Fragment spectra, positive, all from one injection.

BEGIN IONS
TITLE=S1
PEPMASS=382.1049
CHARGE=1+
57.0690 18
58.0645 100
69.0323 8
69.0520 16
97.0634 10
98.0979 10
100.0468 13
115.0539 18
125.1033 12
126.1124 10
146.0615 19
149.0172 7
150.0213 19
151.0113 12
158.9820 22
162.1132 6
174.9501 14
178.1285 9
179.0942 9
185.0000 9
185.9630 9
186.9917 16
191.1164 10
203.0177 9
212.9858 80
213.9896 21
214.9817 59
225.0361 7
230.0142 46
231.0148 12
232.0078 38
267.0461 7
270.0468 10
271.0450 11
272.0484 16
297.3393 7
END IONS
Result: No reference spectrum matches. No confident formula. Low-mass fragments fit 58.0645 C3H8N+, 57.0690 C4H9+. It comes off at 2.1 min.

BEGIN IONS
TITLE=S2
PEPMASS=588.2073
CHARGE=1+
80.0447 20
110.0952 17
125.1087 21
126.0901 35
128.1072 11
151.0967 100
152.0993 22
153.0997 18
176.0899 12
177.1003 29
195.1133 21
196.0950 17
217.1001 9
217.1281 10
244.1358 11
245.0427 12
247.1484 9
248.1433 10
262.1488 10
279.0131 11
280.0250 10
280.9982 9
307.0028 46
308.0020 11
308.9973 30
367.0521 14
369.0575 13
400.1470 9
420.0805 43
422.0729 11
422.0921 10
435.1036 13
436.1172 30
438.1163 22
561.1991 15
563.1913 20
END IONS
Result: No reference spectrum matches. No confident formula. Losses from the precursor: HCN to 561.1991. It comes off at 2.2 min.

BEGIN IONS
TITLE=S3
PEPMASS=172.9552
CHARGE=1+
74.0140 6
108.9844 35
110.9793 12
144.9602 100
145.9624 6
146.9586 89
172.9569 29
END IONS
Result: Likely inorganic or metal-containing ion. It comes off at 2.2 min.

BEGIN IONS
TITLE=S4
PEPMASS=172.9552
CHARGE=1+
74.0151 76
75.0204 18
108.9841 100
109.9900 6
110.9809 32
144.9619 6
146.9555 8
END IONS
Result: Best ion formula, uncertain: C7H3Cl2O+. It comes off at 2.2 min.
Possible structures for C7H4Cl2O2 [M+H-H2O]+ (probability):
- 2,6-dichlorobenzoic acid, O=C(O)c1c(Cl)cccc1Cl (45%)
- something else (55%)

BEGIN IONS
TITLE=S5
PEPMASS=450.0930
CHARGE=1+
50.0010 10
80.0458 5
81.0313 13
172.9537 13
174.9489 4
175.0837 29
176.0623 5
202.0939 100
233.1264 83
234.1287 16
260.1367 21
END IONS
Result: Likely formula C19H23Cl2N3O4 ([M+Na]+, ion C19H23Cl2N3NaO4+). Likely class: Benzene and substituted derivatives. This ion alone may not settle the call. It comes off at 2.2 min.
Fragment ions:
- 81.0313 C3H6NaO+
- 175.0837 C8H12N2NaO+
- 176.0623 C3H11N3NaO4+
- 202.0939 C9H13N3NaO+

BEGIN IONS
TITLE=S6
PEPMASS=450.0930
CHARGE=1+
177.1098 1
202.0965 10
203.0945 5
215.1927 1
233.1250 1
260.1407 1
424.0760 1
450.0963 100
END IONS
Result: Likely formula C19H23Cl2N3O4 ([M+Na]+, ion C19H23Cl2N3NaO4+). This ion alone may not settle the call. It comes off at 2.2 min.
Fragment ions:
- 203.0945 C9H16ClN2O+
- 233.1250 C11H18N2NaO2+
- 424.0760 C17H21Cl2N3NaO4+
- 450.0963 precursor

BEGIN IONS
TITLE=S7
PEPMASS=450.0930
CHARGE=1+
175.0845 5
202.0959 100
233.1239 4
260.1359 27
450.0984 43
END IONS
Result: Likely formula C19H23Cl2N3O4 ([M+Na]+, ion C19H23Cl2N3NaO4+). Likely class: Benzene and substituted derivatives. This ion alone may not settle the call. It comes off at 2.2 min.
Fragment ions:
- 233.1239 C11H18N2NaO2+
- 450.0984 precursor

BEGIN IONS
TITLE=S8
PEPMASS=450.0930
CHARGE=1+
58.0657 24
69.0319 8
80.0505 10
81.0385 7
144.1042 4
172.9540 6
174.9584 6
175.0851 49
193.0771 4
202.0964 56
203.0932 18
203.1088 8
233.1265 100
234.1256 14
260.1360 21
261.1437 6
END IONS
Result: Likely formula C19H23Cl2N3O4 ([M+Na]+, ion C19H23Cl2N3NaO4+). Likely class: Benzene and substituted derivatives. This ion alone may not settle the call. It comes off at 2.2 min.
Fragment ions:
- 58.0657 C3H8N+
- 80.0505 C5H6N+
- 261.1437 C14H22NaO3+

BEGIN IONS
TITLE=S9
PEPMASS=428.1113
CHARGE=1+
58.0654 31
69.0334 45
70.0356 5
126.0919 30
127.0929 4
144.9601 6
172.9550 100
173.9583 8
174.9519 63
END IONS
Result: Best ion formula, uncertain: C19H24Cl2N3O4+. It comes off at 2.2 min.
Fragment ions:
- 58.0654 C3H8N+
- 69.0334 C4H5O+
- 126.0919 C7H12NO+
- 144.9601 C6H3Cl2+
- 172.9550 C7H3Cl2O+
- 174.9519 C4ClN2O4+

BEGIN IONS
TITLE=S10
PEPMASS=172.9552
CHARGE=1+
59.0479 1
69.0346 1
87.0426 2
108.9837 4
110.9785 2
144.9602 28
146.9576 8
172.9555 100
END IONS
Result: Likely inorganic or metal-containing ion. It comes off at 2.2 min.

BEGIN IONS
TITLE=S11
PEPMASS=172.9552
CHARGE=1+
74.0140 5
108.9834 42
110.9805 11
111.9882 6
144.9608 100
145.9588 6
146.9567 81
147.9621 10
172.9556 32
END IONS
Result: Likely inorganic or metal-containing ion. It comes off at 2.2 min.

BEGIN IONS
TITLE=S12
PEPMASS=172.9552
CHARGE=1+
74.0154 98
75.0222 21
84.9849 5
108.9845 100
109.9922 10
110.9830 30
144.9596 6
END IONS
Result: Best ion formula, uncertain: C7H3Cl2O+. It comes off at 2.2 min.
Possible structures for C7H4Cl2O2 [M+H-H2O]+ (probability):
- 2,6-dichlorobenzoic acid, O=C(O)c1c(Cl)cccc1Cl (45%)
- something else (55%)
Fragment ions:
- 84.9849 C4H2Cl+
- 144.9596 C6H3Cl2+

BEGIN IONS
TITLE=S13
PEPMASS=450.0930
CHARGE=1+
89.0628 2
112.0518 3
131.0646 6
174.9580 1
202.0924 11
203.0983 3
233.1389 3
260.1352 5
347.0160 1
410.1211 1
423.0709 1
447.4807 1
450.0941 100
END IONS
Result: Likely formula C19H23Cl2N3O4 ([M+Na]+, ion C19H23Cl2N3NaO4+). This ion alone may not settle the call. It comes off at 2.2 min.
Fragment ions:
- 260.1352 C12H19N3NaO2+
- 450.0941 precursor

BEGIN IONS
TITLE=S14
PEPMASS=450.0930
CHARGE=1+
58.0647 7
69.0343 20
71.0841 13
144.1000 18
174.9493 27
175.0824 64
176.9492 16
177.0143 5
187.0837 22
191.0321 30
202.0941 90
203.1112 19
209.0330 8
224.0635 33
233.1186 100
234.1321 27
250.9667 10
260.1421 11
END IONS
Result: Likely formula C19H23Cl2N3O4 ([M+Na]+, ion C19H23Cl2N3NaO4+). Likely class: Benzene and substituted derivatives. This ion alone may not settle the call. It comes off at 2.2 min.
Fragment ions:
- 58.0647 C3H8N+
- 69.0343 C4H5O+
- 71.0841 C5H11+
- 144.1000 C7H14NO2+
- 174.9493 C2HClN2NaO4+
- 175.0824 C8H12N2NaO+
- 177.0143 C7H6NaO4+
- 202.0941 C9H13N3NaO+
- 224.0635 C7H11N3NaO4+
- 250.9667 C12H5Cl2O2+

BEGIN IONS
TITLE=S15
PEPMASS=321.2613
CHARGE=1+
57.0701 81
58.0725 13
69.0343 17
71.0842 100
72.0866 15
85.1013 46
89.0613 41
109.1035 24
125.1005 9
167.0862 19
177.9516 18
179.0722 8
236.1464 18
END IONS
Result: Likely formula C17H36O5 ([M+H]+, ion C17H37O5+). It comes off at 2.3 min.
Possible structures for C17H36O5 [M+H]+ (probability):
- 2-[2-[2-(2-nonoxyethoxy)ethoxy]ethoxy]ethanol, CCCCCCCCCOCCOCCOCCOCCO (44%)
- 1-decoxy-3-[2-(2-hydroxyethoxy)ethoxy]propan-2-ol, CCCCCCCCCCOCC(O)COCCOCCO (5%)
- something else (51%)
Fragment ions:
- 57.0701 C4H9+
- 69.0343 C4H5O+
- 71.0842 C5H11+
- 85.1013 C6H13+

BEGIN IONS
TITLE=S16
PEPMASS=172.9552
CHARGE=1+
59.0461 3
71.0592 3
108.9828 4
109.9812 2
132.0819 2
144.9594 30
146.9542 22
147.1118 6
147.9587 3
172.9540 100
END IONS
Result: Likely inorganic or metal-containing ion. It comes off at 2.3 min.

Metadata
Species: Antarctic bacteria
Acquired on: Agilent QTOF
Treatment: sodium nitroprusside (SNP)
Data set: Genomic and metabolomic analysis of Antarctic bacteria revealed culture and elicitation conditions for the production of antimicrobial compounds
